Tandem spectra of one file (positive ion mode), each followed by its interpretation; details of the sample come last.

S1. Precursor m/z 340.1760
124.0760 <271>
189.0916 <286> <C12H13O2+>
231.1013 <291> <C14H15O3+>
251.1395 <401>
259.0960 <335> <C15H15O4+ loss of C2H11NO2>
277.1109 <412>
295.1283 <347>
305.1088 <410>
323.1225 <1000>
324.1099 <424>
Interpretation: Tentative composition C17H26NO6+. RT 157 s.

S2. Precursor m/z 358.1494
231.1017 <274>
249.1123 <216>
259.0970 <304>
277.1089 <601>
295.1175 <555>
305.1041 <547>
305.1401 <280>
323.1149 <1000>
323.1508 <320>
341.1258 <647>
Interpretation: Composition C16H24NO8+; not identified further. This scan alone may not settle the call. RT 229 s.

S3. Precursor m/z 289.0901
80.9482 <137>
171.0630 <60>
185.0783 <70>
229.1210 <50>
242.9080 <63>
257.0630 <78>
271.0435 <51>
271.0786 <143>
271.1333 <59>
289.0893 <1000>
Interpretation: Losses from the precursor: H2O to 271.0786, CH4O to 257.0630. RT 43 s.

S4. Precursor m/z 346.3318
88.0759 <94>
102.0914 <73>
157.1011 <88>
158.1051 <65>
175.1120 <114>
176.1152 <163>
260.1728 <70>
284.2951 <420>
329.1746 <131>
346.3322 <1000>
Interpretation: Composition C20H44NO3+; not identified further. RT 586 s.

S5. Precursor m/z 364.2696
98.0968 <39>
115.0751 <203> <C6H11O2+>
119.0856 <39>
121.1019 <40>
123.0578 <38>
140.0377 <956>
143.1069 <1000> <C8H15O2+>
171.1383 <509> <C10H19O2+>
279.1934 <53>
301.2550 <40>
Interpretation: Ion C18H38NO6+, likely [M+NH4]+ of C18H34O6; structure open. RT 631 s.

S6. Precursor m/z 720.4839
89.0594 <56>
135.8219 <61>
140.9580 <69>
164.1435 <359> <C11H18N+>
203.0794 <66>
450.9709 <73>
702.4712 <181>
720.4868 <1000> <C44H66NO7+ (precursor)>
Interpretation: Tentatively C=C1CCCC2=NCC(C)C(C)CC23CCC(C2(C)C=C(C)C(=O)O2)=C(C)C3C=C(C)C(O)CC2OC3(CCC4(OC(CCC4(C)O)C1)O3)CC2C (C44H65NO7, [M+H]+). RT 506 s.
Possible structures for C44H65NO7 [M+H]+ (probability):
- C=C1CCCC2=NCC(C)C(C)CC23CCC(C2(C)C=C(C)C(=O)O2)=C(C)C3C=C(C)C(O)CC2OC3(CCC4(OC(CCC4(C)O)C1)O3)CC2C, p=0.53
- none of these, p=0.47

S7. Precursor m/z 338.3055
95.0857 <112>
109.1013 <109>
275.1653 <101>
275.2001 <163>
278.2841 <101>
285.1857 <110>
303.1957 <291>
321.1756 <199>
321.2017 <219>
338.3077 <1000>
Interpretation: Tentative composition C21H40NO2+. This ion alone may not settle the call. RT 570 s.

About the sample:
Source given for the study: environmental samples
MS platform: Q Exactive
Sample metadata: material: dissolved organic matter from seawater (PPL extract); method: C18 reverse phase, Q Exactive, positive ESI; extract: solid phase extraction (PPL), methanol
Dataset: Lab ETNP 2017 and 2018
Accession: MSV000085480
